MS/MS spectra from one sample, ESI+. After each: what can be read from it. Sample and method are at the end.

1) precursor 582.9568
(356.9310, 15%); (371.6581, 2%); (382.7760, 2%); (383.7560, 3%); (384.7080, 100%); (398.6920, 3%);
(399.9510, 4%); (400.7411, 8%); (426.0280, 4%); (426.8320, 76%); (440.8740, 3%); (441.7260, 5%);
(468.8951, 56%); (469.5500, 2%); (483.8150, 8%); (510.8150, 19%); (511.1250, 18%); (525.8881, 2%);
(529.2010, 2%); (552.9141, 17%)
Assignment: Reads as inorganic or metal-containing ion. Estimated probability 0.65. RT 1916 s.

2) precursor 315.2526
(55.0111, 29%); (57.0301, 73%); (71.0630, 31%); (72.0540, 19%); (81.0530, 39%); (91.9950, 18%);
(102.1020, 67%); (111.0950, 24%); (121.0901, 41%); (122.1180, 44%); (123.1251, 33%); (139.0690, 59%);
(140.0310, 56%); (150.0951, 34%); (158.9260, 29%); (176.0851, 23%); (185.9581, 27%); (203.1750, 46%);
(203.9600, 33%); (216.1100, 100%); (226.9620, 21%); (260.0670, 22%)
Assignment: Best ion formula, uncertain: C18H35O4+. This scan alone may not settle the call. Some main peaks are unassigned, so the spectrum may be mixed. RT 1916 s.

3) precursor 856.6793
(86.0870, 14%); (87.0640, 2%); (124.9981, 3%); (146.9990, 7%); (184.0150, 100%) = C7H7NO3P+; (184.9070, 27%);
(185.9910, 11%); (573.5330, 2%); (575.4810, 3%); (675.6260, 33%) = C44H83O4+; (799.5620, 12%)
Assignment: Best ion formula, uncertain: C49H95NO8P+. RT 1916 s.

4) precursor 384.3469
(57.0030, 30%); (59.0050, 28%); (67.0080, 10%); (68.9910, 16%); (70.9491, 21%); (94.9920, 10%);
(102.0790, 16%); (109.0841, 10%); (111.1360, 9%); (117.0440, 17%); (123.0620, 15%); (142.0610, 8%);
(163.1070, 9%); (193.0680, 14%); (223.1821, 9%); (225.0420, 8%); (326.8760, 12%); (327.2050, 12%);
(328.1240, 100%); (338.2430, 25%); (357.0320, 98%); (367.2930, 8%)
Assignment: Formula: undetermined. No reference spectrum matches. RT 1917 s.

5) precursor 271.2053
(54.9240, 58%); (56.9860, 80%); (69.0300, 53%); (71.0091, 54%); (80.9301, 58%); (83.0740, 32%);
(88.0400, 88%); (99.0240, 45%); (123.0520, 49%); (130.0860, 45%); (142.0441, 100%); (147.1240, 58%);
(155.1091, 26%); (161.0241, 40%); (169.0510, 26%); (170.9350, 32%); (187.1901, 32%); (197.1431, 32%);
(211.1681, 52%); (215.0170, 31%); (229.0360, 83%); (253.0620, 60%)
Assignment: Formula: undetermined. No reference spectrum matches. RT 1917 s.

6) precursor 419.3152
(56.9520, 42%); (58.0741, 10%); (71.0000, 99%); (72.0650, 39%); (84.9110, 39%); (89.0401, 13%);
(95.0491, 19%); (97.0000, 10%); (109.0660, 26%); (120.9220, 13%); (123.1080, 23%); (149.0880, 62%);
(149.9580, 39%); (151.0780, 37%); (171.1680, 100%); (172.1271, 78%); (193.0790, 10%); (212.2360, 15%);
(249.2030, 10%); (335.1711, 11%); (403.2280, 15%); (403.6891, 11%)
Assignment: Best ion formula, uncertain: C26H43O4+. Some main peaks are unassigned, so the spectrum may be mixed. RT 1917 s.

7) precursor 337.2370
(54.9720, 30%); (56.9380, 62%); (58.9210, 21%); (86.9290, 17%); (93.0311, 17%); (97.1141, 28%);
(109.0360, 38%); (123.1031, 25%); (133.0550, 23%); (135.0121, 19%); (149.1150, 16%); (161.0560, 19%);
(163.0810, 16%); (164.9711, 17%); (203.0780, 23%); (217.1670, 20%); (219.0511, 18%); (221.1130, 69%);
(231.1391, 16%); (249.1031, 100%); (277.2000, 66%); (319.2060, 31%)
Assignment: Best ion formula, uncertain: C20H33O4+. Some main peaks are unassigned, so the spectrum may be mixed. RT 1917 s.

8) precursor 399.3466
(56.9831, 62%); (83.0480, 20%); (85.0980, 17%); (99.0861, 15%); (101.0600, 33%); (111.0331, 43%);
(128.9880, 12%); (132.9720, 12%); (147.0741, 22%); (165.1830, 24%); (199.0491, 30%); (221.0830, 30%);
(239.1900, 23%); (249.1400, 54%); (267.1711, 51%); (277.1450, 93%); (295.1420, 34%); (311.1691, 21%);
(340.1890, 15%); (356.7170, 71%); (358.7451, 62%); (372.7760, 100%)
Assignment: Best ion formula, uncertain: C24H47O4+. Some main peaks are unassigned, so the spectrum may be mixed. RT 1917 s.

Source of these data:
Species: Homo sapiens
Instrument: Orbitrap Eclipse
Study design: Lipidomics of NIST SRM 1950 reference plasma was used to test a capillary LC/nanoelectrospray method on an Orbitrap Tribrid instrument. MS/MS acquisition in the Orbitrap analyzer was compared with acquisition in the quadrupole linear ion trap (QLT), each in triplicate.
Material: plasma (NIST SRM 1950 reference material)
Method: MS/MS in quadrupole linear ion trap
Dataset: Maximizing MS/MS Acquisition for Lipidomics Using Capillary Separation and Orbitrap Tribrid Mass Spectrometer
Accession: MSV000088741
